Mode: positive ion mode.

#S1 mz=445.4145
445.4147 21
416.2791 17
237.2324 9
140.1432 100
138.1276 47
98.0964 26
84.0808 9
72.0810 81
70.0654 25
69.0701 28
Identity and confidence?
Tentatively CC(C)=CCNCCCCN(CC=C(C)C)CC1C(C)=CCC2C(C)(C)C(O)CCC12C (C29H52N2O, [M+H]+). Estimated probability 0.56. tR 254 s.
Chance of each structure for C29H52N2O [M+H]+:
  0.56 CC(C)=CCNCCCCN(CC=C(C)C)CC1C(C)=CCC2C(C)(C)C(O)CCC12C
  0.44 not listed
Peak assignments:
  69.0701 = C5H9+
  70.0654 = C4H8N+
  72.0810 = C4H10N+
  84.0808 = C5H10N+
  98.0964 = C6H12N+
  138.1276 = C9H16N+
  140.1432 = C9H18N+
  237.2324 = C15H29N2+
  445.4147 = C29H53N2O+ precursor

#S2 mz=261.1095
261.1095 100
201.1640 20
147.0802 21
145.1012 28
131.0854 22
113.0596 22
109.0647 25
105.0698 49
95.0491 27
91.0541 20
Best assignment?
C13H18NaO4+; most likely C13H18O4 as [M+Na]+. No structure assigned. This scan alone may not settle the call. Estimated probability 0.83. tR 258 s.
Peak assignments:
  91.0541 = C7H7+
  95.0491 = C6H7O+
  105.0698 = C8H9+
  109.0647 = C7H9O+
  113.0596 = C6H9O2+
  145.1012 = C11H13+
  147.0802 = C10H11O+
  261.1095 = C13H18NaO4+ precursor

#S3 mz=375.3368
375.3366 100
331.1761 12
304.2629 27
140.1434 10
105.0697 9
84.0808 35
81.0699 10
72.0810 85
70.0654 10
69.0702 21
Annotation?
C24H43N2O+; most likely C24H42N2O as [M+H]+. No structure assigned. Estimated probability 0.87. tR 220 s.
Peak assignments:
  69.0702 = C5H9+
  70.0654 = C4H8N+
  72.0810 = C4H10N+
  81.0699 = C6H9+
  84.0808 = C5H10N+
  105.0697 = C8H9+
  140.1434 = C9H18N+
  304.2629 = C20H34NO+ (loss of C4H9N)
  375.3366 = C24H43N2O+ precursor

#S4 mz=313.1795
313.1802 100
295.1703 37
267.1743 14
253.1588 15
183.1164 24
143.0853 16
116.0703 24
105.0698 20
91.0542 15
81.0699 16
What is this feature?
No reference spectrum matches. Formula: undetermined. Neutral losses: CH2O2 to 267.1743, C2H4O2 to 253.1588. Low-mass fragments fit 143.0853 C11H11+, 105.0698 C8H9+, 91.0542 C7H7+, 81.0699 C6H9+. tR 233 s.

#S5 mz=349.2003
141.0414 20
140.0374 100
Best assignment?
Best ion formula, uncertain: C20H29O5+. This scan alone may not settle the call. Some main peaks are unassigned, so the spectrum may be mixed. tR 273 s.

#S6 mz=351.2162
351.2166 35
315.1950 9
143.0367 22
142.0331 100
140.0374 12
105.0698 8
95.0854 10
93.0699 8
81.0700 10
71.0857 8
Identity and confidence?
Ion formula C20H31O5+; adduct and structure open. Some main peaks are unassigned, so the spectrum may be mixed. tR 272 s.

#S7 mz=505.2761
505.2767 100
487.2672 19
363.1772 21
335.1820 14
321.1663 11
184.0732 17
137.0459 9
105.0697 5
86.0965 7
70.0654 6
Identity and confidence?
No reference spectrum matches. Candidate ion formulas, none certain: C24H37N6O6+ 0.27. Low-mass fragments fit 137.0459 C5H5N4O+, 105.0697 C8H9+, 86.0965 C5H12N+, 70.0654 C4H8N+. tR 249 s.

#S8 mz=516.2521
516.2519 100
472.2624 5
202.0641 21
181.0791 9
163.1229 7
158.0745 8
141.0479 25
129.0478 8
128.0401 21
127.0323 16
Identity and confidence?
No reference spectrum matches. Candidate ion formulas, none certain: C27H38N3O5S+ 0.48. Neutral losses: CO2 to 472.2624. Low-mass fragments fit 163.1229 C10H15N2+. tR 235 s.

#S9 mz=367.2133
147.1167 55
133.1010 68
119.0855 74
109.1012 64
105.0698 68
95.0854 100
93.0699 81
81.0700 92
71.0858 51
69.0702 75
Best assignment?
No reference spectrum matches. Candidate ion formulas, none certain: C21H27N4O2+ 0.58. Top candidate: [M+H]+ of C21H26N4O2. Assuming C21H27N4O2+: main product ions: 147.1167 C11H15+, 133.1010 C10H13+, 119.0855 C9H11+, 109.1012 C8H13+, 105.0698 C8H9+, 95.0854 C7H11+, 93.0699 C7H9+, 81.0700 C6H9+, 71.0858 C5H11+, 69.0702 C5H9+. tR 263 s.

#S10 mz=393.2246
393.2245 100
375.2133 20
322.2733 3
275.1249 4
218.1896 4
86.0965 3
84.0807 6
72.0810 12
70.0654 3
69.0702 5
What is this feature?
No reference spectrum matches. Formula: undetermined. Neutral losses: H2O to 375.2133. Low-mass fragments fit 86.0965 C5H12N+, 84.0807 C5H10N+, 72.0810 C4H10N+, 70.0654 C4H8N+, 69.0702 C5H9+. tR 234 s.

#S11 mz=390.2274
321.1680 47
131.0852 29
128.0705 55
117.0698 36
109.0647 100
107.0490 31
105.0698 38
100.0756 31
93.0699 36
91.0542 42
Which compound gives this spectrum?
Best ion formula, uncertain: C22H32NO5+. Estimated probability 0.84. tR 250 s.
Peak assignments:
  91.0542 = C7H7+
  93.0699 = C7H9+
  100.0756 = C5H10NO+
  105.0698 = C8H9+
  107.0490 = C7H7O+
  109.0647 = C7H9O+
  117.0698 = C9H9+
  128.0705 = C6H10NO2+

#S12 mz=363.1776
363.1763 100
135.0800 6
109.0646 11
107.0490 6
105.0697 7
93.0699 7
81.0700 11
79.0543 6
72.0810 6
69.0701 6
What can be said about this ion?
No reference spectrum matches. Formula: undetermined. Low-mass fragments fit 135.0800 C9H11O+, 109.0646 C7H9O+, 107.0490 C7H7O+, 105.0697 C8H9+, 93.0699 C7H9+, 81.0700 C6H9+, 79.0543 C6H7+, 72.0810 C4H10N+, 69.0701 C5H9+. tR 253 s.

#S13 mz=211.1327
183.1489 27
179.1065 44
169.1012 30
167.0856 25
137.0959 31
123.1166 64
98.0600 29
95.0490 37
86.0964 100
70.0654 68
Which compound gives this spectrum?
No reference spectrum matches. Formula: undetermined. Neutral losses: CH4O to 179.1065. Low-mass fragments fit 137.0959 C9H13O+, 123.1166 C9H15+, 95.0490 C6H7O+, 86.0964 C5H12N+. tR 233 s.

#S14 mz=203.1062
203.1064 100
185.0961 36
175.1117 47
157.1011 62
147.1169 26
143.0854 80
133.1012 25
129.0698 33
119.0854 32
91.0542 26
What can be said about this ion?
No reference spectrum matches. Formula: undetermined. Neutral losses: H2O to 185.0961, CO to 175.1117, CH2O2 to 157.1011, C2H4O2 to 143.0854. Low-mass fragments fit 157.1011 C12H13+, 147.1169 C11H15+, 143.0854 C11H11+, 133.1012 C10H13+, 129.0698 C10H9+, 119.0854 C9H11+, 91.0542 C7H7+. tR 259 s.

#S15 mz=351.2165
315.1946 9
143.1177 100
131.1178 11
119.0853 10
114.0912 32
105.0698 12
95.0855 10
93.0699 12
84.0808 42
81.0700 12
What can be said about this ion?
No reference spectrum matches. Formula: undetermined. Low-mass fragments fit 143.1177 C7H15N2O+, 131.1178 C6H15N2O+, 119.0853 C9H11+, 114.0912 C6H12NO+, 105.0698 C8H9+, 95.0855 C7H11+, 93.0699 C7H9+, 84.0808 C5H10N+, 81.0700 C6H9+. tR 223 s.

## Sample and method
Source given for the study: environmental samples
Acquired on: Q Exactive
Preparation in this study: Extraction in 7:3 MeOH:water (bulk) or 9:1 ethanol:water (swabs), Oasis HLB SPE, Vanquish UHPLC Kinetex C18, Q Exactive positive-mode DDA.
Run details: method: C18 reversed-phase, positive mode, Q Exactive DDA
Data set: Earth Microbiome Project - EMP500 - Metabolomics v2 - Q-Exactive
